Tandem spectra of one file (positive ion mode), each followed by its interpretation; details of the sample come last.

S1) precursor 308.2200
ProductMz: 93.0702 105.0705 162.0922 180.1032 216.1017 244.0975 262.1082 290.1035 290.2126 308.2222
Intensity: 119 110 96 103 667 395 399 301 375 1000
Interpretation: Small ions: 105.0705 C8H9+, 93.0702 C7H9+. No formula scored well. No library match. RT 4.0 min.

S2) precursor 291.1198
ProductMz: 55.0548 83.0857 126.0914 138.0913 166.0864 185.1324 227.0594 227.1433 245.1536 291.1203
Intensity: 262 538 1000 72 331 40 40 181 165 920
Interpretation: Ion formula C14H20NaO5+; adduct and structure open. This scan alone may not settle the call. RT 3.3 min.

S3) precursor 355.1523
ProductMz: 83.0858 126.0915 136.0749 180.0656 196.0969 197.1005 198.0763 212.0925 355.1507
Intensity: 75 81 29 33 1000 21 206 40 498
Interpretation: Tentative composition C19H24NaO5+. This ion alone may not settle the call. Some main peaks are unassigned, so the spectrum may be mixed. RT 3.1 min.

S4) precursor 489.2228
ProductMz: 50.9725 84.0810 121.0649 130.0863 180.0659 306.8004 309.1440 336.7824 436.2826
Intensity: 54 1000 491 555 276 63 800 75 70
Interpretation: Candidate ion formulas, none certain: C25H33N2O8+ 0.60. Under C25H33N2O8+: fragments: 309.1440 C15H21N2O5+, 180.0659 C9H10NO3+, 130.0863 C6H12NO2+, 121.0649 C8H9O+, 84.0810 C5H10N+. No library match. RT 2.9 min.

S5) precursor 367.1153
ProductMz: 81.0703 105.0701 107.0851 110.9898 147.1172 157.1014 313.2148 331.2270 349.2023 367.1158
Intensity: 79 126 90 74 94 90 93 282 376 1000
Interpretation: Tentative composition C19H20NaO6+. This ion alone may not settle the call. RT 2.8 min.

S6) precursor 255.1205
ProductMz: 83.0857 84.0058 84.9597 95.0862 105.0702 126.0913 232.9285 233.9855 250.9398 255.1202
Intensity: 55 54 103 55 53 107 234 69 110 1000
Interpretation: Likely inorganic or metal-containing ion. This scan alone may not settle the call. RT 2.8 min.

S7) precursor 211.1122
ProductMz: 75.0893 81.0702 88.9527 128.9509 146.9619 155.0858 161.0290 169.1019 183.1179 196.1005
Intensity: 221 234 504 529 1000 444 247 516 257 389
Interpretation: Ion formula C15H15O+; adduct and structure open. This scan alone may not settle the call. RT 3.8 min.

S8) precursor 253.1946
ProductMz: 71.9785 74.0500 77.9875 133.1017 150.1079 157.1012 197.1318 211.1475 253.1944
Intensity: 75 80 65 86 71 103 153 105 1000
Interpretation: Tentative composition C19H25+. RT 3.0 min.
Peak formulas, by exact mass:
  133.1017 C10H13+ (C9H12 lost)
  157.1012 C12H13+ (C7H12 lost)
  197.1318 C15H17+ (C4H8 lost)
  211.1475 C16H19+ (C3H6 lost)
  253.1944 C19H25+ precursor

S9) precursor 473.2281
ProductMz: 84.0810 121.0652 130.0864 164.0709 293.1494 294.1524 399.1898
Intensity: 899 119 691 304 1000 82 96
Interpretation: Small ions: 130.0864 C6H12NO2+, 121.0652 C8H9O+, 84.0810 C5H10N+. Often a marker: 84.0810 (lysine or pipecolate immonium); isomers are possible. No formula scored well. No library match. RT 3.1 min.

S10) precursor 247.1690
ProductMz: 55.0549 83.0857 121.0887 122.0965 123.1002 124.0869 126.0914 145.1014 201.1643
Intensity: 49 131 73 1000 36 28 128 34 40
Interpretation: Ion formula C16H23O2+; adduct and structure open. This scan alone may not settle the call. Some main peaks are unassigned, so the spectrum may be mixed. RT 4.1 min.

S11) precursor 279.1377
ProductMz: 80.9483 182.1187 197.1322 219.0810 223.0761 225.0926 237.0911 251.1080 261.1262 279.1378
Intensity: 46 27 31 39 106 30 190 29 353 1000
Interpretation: Tentative composition C19H19O2+. This scan alone may not settle the call. RT 3.4 min.

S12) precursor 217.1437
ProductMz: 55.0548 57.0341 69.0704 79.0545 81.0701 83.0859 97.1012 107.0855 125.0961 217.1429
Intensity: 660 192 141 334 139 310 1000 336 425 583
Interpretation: Tentatively the lipid MG 8:0;O (C11H22O5, [M+H-H2O]+). RT 2.7 min.
Peak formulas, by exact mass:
  55.0548 C4H7+ (C7H14O4 lost)
  57.0341 C3H5O+ (C8H16O3 lost)
  69.0704 C5H9+ (C6H12O4 lost)
  79.0545 C6H7+ (C5H14O4 lost)
  81.0701 C6H9+ (C5H12O4 lost)
  83.0859 C6H11+ (C5H10O4 lost)
  97.1012 C7H13+ (C4H8O4 lost)
  107.0855 C8H11+ (C3H10O4 lost)
  125.0961 C8H13O+ (C3H8O3 lost)
  217.1429 C11H21O4+ precursor

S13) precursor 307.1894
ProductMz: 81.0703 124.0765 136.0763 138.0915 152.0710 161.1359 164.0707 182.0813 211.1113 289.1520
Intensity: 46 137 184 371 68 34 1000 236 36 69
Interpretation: No formula scored well. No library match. RT 3.1 min.

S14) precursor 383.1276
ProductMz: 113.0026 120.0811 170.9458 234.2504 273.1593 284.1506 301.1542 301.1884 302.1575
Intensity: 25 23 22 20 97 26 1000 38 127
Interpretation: Candidate ion formulas, none certain: C17H23N2O6S+ 0.16. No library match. RT 3.0 min.

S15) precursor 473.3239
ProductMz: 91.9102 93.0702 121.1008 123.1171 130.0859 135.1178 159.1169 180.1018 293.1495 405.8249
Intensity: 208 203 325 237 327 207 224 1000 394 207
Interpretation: Small ions: 159.1169 C12H15+, 123.1171 C9H15+, 121.1008 C9H13+, 93.0702 C7H9+. No formula scored well. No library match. RT 4.2 min.

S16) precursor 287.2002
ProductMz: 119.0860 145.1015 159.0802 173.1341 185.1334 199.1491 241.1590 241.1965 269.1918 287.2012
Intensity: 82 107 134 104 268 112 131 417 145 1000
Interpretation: Ion formula C19H27O2+; adduct and structure open. RT 3.5 min.
Peak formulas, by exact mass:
  119.0860 C9H11+ (C10H16O2 lost)
  145.1015 C11H13+ (C8H14O2 lost)
  159.0802 C11H11O+ (C8H16O lost)
  185.1334 C14H17+ (C5H10O2 lost)
  199.1491 C15H19+ (C4H8O2 lost)
  241.1590 C17H21O+ (C2H6O lost)
  287.2012 C19H27O2+ precursor

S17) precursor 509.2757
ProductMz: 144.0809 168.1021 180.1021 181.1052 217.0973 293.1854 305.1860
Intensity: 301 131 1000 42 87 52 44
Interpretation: Small ions: 144.0809 C10H10N+. Candidate ion formulas, none certain: C28H37N4O5+ 0.26. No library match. RT 3.9 min.

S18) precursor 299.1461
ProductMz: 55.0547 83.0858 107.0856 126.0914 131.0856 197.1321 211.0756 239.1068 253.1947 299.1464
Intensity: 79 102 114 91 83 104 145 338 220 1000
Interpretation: Small ions: 131.0856 C10H11+, 126.0914 C7H12NO+, 107.0856 C8H11+, 83.0858 C6H11+, 55.0547 C4H7+. No formula scored well. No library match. RT 3.8 min.

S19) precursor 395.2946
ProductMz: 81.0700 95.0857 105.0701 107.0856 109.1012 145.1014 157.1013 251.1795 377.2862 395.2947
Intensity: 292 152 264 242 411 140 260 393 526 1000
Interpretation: Ion formula C27H39O2+; adduct and structure open. Likely class: Steroids and steroid derivatives. RT 3.4 min.
Peak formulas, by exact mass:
  81.0700 C6H9+
  95.0857 C7H11+
  105.0701 C8H9+
  107.0856 C8H11+
  109.1012 C8H13+
  145.1014 C11H13+
  157.1013 C12H13+
  251.1795 C19H23+ (C8H16O2 lost)
  395.2947 C27H39O2+ precursor

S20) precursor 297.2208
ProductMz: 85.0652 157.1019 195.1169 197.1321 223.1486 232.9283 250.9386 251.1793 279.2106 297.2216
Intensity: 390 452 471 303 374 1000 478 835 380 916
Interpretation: Tentative composition C21H29O+. RT 3.5 min.
Peak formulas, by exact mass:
  85.0652 C5H9O+
  157.1019 C12H13+ (C9H16O lost)
  195.1169 C15H15+ (C6H14O lost)
  197.1321 C15H17+ (C6H12O lost)
  223.1486 C17H19+ (C4H10O lost)
  251.1793 C19H23+ (C2H6O lost)
  279.2106 C21H27+ (H2O lost)
  297.2216 C21H29O+ precursor
Candidates, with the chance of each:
  7-Dehydropregnenolone, CC(=O)C1CCC2C3=CC=C4CC(O)CCC4(C)C3CCC12C as [M+H-H2O]+, p=0.06
  CC(=O)C1CCC2C3=CC=C4C=CCCC4(C)C3CCC12C as [M+H]+, p=0.05
  none of these, p=0.89

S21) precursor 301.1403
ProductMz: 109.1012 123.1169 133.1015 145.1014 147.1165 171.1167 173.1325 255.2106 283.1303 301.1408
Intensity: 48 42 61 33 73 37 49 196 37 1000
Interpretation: Ion C16H22NaO4+, likely [M+Na]+ of C16H22O4; structure open. RT 4.3 min.
Peak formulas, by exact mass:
  109.1012 C8H13+ (C8H9NaO4 lost)
  123.1169 C9H15+ (C7H7NaO4 lost)
  133.1015 C10H13+ (C6H9NaO4 lost)
  145.1014 C11H13+ (C5H9NaO4 lost)
  147.1165 C11H15+ (C5H7NaO4 lost)
  171.1167 C13H15+ (C3H7NaO4 lost)
  173.1325 C13H17+ (C3H5NaO4 lost)
  283.1303 C16H20NaO3+ (H2O lost)
  301.1408 C16H22NaO4+ precursor

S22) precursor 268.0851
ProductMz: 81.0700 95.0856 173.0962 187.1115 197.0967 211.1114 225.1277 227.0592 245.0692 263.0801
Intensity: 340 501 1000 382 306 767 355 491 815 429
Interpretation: Reads as calcium adduct ion (CaC11H18NO4+). RT 3.3 min.

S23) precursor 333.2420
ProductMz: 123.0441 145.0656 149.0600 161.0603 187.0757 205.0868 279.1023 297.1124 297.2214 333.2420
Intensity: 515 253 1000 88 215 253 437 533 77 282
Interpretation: Ion C21H33O3+, likely [M+H]+ of C21H32O3; structure open. RT 2.7 min.
Peak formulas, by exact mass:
  123.0441 C7H7O2+
  145.0656 C10H9O+ (C11H24O2 lost)
  149.0600 C9H9O2+ (C12H24O lost)
  161.0603 C10H9O2+ (C11H24O lost)
  205.0868 C12H13O3+ (C9H20 lost)
  297.2214 C21H29O+ (2 H2O lost)
  333.2420 C21H33O3+ precursor
Candidates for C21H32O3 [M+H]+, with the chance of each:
  17alpha-hydroxypregnenolone, CC(=O)C1(O)CCC2C3CC=C4CC(O)CCC4(C)C3CCC21C, p=0.43
  none of these, p=0.57

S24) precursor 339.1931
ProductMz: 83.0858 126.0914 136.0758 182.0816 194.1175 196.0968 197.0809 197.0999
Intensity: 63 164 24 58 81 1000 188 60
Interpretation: Small ions: 126.0914 C7H12NO+, 83.0858 C6H11+. No formula scored well. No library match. RT 2.8 min.

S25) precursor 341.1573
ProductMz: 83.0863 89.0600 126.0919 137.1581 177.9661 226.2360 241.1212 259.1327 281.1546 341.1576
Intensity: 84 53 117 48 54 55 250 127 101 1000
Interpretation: Small ions: 126.0919 C7H12NO+, 89.0600 C4H9O2+. Often a marker: 89.0600 (polyethylene glycol unit); isomers are possible. No formula scored well. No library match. RT 3.2 min.

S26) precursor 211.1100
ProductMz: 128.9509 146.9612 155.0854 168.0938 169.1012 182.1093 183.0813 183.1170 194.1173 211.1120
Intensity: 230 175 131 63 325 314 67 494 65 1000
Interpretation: Small ions: 169.1012 C13H13+, 155.0854 C12H11+. No formula scored well. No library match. RT 2.8 min.

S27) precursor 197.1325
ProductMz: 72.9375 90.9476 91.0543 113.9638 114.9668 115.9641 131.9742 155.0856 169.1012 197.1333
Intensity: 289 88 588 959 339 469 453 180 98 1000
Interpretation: Ion formula C15H17+; adduct and structure open. This scan alone may not settle the call. RT 3.8 min.

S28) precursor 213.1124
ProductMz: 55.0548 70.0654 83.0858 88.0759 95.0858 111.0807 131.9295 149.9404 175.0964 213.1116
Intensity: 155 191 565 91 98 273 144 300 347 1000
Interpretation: Small ions: 111.0807 C7H11O+, 95.0858 C7H11+, 88.0759 C4H10NO+, 83.0858 C6H11+, 70.0654 C4H8N+, 55.0548 C4H7+. Often a marker: 70.0654 (proline immonium); isomers are possible. No formula scored well. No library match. RT 2.7 min.

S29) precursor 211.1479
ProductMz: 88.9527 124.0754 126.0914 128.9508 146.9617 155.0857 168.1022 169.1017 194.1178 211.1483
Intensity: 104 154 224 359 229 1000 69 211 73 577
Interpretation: Tentative composition C16H19+. Possibly formed in the source. RT 3.1 min.
Peak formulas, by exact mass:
  155.0857 C12H11+ (C4H8 lost)
  169.1017 C13H13+ (C3H6 lost)
  211.1483 C16H19+ precursor

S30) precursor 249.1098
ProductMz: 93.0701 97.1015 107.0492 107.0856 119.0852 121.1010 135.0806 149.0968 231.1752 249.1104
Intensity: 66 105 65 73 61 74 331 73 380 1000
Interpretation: Tentative composition C12H18NaO4+. This scan alone may not settle the call. RT 3.9 min.
Peak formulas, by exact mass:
  93.0701 C7H9+ (C5H9NaO4 lost)
  97.1015 C7H13+ (C5H5NaO4 lost)
  107.0492 C7H7O+ (C5H11NaO3 lost)
  107.0856 C8H11+ (C4H7NaO4 lost)
  119.0852 C9H11+ (C3H7NaO4 lost)
  121.1010 C9H13+ (C3H5NaO4 lost)
  135.0806 C9H11O+ (C3H7NaO3 lost)
  149.0968 C10H13O+ (C2H5NaO3 lost)
  249.1104 C12H18NaO4+ precursor

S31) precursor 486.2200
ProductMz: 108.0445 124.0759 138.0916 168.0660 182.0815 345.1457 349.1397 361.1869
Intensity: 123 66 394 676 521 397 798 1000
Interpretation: Small ions: 168.0660 C8H10NO3+, 138.0916 C8H12NO+, 124.0759 C7H10NO+, 108.0445 C6H6NO+. No formula scored well. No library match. RT 3.6 min.

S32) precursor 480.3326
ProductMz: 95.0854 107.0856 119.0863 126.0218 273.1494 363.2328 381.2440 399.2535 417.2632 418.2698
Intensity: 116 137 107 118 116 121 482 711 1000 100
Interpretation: Ion C27H46NO6+, likely [M+NH4]+ of C27H42O6; structure open. RT 4.2 min.
Peak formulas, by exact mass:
  95.0854 C7H11+
  107.0856 C8H11+
  119.0863 C9H11+
  363.2328 C25H31O2+ (C2H15NO4 lost)
  381.2440 C25H33O3+ (C2H13NO3 lost)
  399.2535 C25H35O4+ (C2H11NO2 lost)
  417.2632 C25H37O5+ (C2H9NO lost)

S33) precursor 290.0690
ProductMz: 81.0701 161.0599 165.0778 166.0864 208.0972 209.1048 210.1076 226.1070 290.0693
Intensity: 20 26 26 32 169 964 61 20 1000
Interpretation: Candidate ion formulas, none certain: C11H16NO6S+ 0.53. Top candidate: [M+H]+ of C11H15NO6S. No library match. RT 3.2 min.

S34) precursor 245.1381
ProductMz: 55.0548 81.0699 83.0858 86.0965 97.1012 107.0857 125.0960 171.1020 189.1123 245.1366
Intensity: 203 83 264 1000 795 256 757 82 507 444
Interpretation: Neutral losses: C6H10O5 to 83.0858. Small ions: 171.1020 C9H15O3+, 125.0960 C8H13O+, 107.0857 C8H11+, 97.1012 C7H13+, 86.0965 C5H12N+, 83.0858 C6H11+, 81.0699 C6H9+, 55.0548 C4H7+. Often a marker: 86.0965 (leucine or isoleucine immonium); isomers are possible. No formula scored well. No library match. RT 3.0 min.

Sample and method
Sample origin: Rattus norvegicus
MS platform: Q Exactive
Preparation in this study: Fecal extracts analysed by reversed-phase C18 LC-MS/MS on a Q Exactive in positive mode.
Material: feces
Treatment: control diet
Setting: chronic disruption of rhythms
Title: ONR Primary - Rat - fecal
